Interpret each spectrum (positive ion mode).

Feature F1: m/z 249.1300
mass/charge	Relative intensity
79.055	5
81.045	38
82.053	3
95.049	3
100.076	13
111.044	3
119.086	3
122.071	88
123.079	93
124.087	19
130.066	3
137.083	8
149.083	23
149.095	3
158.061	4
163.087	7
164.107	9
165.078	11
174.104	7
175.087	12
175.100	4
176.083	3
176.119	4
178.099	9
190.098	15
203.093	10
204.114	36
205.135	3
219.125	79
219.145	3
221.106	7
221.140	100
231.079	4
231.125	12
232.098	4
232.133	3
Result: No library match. Formula: undetermined. RT 56 s.

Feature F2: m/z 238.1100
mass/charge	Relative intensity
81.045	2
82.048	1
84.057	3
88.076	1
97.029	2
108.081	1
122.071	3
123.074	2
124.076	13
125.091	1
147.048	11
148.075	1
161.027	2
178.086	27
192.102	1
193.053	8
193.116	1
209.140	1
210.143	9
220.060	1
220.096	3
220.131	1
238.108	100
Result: Likely formula C12H15NO4 ([M+H]+, ion C12H16NO4+). RT 57 s.
Annotated peaks: m/z 238.108 C12H16NO4+ (precursor); m/z 220.096 C12H14NO3+ (loss of H2O); m/z 192.102 C11H14NO2+ (loss of CH2O2); m/z 178.086 C10H12NO2+ (loss of C2H4O2); m/z 124.076 C7H10NO+ (loss of C5H6O3); m/z 97.029 C5H5O2+ (loss of C7H11NO2)

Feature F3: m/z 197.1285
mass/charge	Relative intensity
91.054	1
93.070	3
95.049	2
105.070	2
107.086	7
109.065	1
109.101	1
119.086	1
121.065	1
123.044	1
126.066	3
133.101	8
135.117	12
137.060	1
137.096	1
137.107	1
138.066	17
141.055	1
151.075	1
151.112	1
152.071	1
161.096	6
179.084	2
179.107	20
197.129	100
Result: Best ion formula, uncertain: C10H17N2O2+. This ion alone may not settle the call. RT 58 s.

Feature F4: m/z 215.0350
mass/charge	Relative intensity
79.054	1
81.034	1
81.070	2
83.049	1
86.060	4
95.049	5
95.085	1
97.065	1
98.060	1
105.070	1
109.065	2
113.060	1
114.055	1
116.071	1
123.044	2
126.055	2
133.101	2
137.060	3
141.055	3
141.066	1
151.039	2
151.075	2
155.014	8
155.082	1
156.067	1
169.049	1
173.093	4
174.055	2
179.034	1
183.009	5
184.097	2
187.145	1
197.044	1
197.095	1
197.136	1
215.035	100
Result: Likely formula C7H12O4S ([M+Na]+, ion C7H12NaO4S+). RT 58 s.

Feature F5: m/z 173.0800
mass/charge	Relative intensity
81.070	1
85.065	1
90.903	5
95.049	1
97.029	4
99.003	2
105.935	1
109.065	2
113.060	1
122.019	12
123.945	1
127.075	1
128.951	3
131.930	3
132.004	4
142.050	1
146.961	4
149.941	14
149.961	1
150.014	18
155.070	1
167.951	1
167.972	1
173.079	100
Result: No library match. Formula: undetermined. Neutral losses: CH2O2 + H2O to 109.065. By mass alone: 142.050 C6H8NO3+, 127.075 C7H11O2+, 113.060 C6H9O2+, 109.065 C7H9O+, 97.029 C5H5O2+, 85.065 C5H9O+, 81.070 C6H9+. RT 59 s.

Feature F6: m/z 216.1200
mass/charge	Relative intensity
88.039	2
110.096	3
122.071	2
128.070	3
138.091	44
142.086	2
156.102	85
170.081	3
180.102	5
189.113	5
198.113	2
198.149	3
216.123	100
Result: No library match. Formula: undetermined. RT 60 s.

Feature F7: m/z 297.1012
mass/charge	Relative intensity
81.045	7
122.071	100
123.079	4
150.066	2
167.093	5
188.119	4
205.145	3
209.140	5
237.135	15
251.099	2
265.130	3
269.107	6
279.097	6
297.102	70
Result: Best ion formula, uncertain: C12H17N4O3S+. A better scan would help confirm this. RT 60 s.
Annotated peaks: m/z 297.102 C12H17N4O3S+ (precursor); m/z 269.107 C11H17N4O2S+ (loss of CO); m/z 237.135 C11H17N4O2+ (loss of COS); m/z 209.140 C10H17N4O+ (loss of C2O2S); m/z 167.093 C7H11N4O+ (loss of C5H6O2S); m/z 122.071 C6H8N3+ (loss of C6H9NO3S); m/z 81.045 C4H5N2+

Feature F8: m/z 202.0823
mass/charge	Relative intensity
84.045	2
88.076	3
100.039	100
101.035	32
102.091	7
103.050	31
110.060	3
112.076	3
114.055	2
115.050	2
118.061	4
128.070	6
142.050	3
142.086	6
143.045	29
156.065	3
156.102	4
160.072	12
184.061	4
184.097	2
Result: Likely formula C7H11N3O4 ([M+H]+, ion C7H12N3O4+). Class: Carboxylic acids and derivatives. RT 61 s.
Annotated peaks: m/z 160.072 C5H10N3O3+ (loss of C2H2O); m/z 143.045 C5H7N2O3+ (loss of C2H5NO); m/z 128.070 C6H10NO2+ (loss of CH2N2O2); m/z 103.050 C3H7N2O2+ (loss of C4H5NO2); m/z 102.091 C5H12NO+ (loss of C2N2O3); m/z 101.035 C3H5N2O2+ (loss of C4H7NO2); m/z 100.039 C4H6NO2+ (loss of C3H6N2O2)

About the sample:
Species: Pseudo-nitzschia subpacifica
MS platform: Q-Exactive
Run details: material: culture dissolved organic matter; extract: unfiltered
Study: Pseudonitzschia Metabolomes
Keywords: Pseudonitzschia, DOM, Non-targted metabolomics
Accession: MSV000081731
